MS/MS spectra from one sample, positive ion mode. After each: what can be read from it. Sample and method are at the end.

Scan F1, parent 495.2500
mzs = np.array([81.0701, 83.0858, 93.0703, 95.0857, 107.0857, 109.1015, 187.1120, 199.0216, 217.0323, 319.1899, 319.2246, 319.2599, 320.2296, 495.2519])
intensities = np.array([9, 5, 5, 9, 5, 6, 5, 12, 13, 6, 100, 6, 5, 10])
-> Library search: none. No formula scored well. By mass alone: 109.1015 C8H13+, 95.0857 C7H11+, 93.0703 C7H9+, 81.0701 C6H9+. Eluted at 4.4 min.

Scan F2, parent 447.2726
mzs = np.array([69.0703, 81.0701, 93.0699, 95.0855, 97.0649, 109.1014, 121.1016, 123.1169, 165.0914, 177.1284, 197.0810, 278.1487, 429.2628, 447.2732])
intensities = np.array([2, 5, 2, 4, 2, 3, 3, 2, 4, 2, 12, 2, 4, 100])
label = ["C5H9+", "C6H9+", "C7H9+", "C7H11+", "C6H9O+", "C8H13+", "C9H13+", "C9H15+", "C10H13O2+", "C12H17O+", "C10H13O4+", "", "C24H38NaO5+ (H2O lost)", "C24H40NaO6+ (precursor)"]
-> Tentative composition C24H40NaO6+. This ion alone may not settle the call. Estimated probability 0.71. Eluted at 4.5 min.

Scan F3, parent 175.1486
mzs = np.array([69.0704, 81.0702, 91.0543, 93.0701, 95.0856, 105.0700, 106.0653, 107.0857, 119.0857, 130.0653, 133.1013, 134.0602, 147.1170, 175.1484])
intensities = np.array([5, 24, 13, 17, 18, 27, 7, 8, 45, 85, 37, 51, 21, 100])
label = ["C5H9+", "C6H9+ (C7H10 lost)", "C7H7+ (C6H12 lost)", "C7H9+ (C6H10 lost)", "C7H11+ (C6H8 lost)", "C8H9+ (C5H10 lost)", "", "C8H11+ (C5H8 lost)", "C9H11+ (C4H8 lost)", "", "C10H13+ (C3H6 lost)", "", "C11H15+ (C2H4 lost)", "C13H19+ (precursor)"]
-> Composition C13H19+; not identified further. Estimated probability 0.91. Eluted at 4.1 min.

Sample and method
Source: Homo sapiens
Mass spectrometer: Q Exactive
Sample metadata: clinical group: healthy; method: C18 positive ESI, Q Exactive; material: urine; extract: methanol
Project: Amerindians UrbanizationGradient
Tags: feces, urine, skin, urban
